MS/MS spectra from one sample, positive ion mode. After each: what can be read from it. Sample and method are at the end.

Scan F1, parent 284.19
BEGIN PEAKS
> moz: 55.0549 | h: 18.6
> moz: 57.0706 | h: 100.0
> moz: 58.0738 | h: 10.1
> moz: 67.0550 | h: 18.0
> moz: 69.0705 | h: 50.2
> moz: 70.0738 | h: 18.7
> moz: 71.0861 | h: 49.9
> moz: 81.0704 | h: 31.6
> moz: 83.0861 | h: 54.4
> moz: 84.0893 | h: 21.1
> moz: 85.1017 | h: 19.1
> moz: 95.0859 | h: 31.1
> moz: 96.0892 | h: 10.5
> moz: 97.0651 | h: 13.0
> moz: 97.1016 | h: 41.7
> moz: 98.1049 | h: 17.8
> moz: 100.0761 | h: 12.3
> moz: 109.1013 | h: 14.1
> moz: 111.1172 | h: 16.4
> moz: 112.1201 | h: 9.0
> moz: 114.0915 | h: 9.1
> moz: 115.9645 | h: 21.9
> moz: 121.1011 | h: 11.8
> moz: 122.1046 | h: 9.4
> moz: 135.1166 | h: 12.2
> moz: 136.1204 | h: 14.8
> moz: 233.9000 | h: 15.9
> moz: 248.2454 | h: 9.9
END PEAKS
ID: Fragments with one fitting formula: 135.1166 C10H15+, 121.1011 C9H13+, 111.1172 C8H15+, 109.1013 C8H13+, 97.1016 C7H13+, 95.0859 C7H11+, 85.1017 C6H13+, 83.0861 C6H11+, 81.0704 C6H9+, 71.0861 C5H11+. Formula: undetermined. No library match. Retention time: 468 s.

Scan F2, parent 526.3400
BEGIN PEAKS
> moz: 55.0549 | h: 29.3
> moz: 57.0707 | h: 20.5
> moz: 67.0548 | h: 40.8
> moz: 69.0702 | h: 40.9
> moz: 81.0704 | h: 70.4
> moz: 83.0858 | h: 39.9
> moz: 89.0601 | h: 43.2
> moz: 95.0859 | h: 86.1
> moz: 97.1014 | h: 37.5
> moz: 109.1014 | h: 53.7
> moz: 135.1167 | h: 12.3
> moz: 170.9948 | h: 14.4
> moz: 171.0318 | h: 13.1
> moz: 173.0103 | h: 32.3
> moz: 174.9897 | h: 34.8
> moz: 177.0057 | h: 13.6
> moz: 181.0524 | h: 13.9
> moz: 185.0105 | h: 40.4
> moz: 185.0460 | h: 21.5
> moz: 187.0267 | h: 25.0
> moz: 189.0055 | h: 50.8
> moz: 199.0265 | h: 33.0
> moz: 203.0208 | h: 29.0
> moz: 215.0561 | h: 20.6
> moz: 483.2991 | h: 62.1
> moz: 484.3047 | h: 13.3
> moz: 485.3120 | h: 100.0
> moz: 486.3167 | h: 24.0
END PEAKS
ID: Fragments with one fitting formula: 135.1167 C10H15+, 109.1014 C8H13+, 97.1014 C7H13+, 95.0859 C7H11+, 89.0601 C4H9O2+, 83.0858 C6H11+, 81.0704 C6H9+, 69.0702 C5H9+, 67.0548 C5H7+. Formula: undetermined. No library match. Retention time: 468 s.

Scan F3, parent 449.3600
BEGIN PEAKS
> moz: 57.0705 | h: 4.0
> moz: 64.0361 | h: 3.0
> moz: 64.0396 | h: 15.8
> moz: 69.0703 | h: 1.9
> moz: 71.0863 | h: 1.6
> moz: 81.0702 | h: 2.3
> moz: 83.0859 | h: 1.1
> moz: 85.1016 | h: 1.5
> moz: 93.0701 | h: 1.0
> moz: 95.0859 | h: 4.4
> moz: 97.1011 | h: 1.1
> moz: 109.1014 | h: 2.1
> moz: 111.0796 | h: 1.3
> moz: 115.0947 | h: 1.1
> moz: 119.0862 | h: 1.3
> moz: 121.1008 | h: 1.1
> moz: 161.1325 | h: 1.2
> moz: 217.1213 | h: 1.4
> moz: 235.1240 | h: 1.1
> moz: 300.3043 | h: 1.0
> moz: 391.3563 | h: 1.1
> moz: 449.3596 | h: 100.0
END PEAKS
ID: Fragments with one fitting formula: 161.1325 C12H17+, 119.0862 C9H11+, 109.1014 C8H13+, 97.1011 C7H13+, 95.0859 C7H11+, 93.0701 C7H9+, 85.1016 C6H13+, 83.0859 C6H11+, 81.0702 C6H9+, 69.0703 C5H9+. Formula: undetermined. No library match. Retention time: 480 s.

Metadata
Species: Euphorbiaceae
Mass spectrometer: Q-Exactive Plus
Preparation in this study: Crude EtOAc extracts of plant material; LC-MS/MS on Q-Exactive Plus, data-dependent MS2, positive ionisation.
Extract: ethyl acetate
Material: plant crude extract
Setting: New Caledonia
Method: Q-Exactive Plus, ddMS2, positive mode
Data set: New Caledonian Euphorbiaceae part2
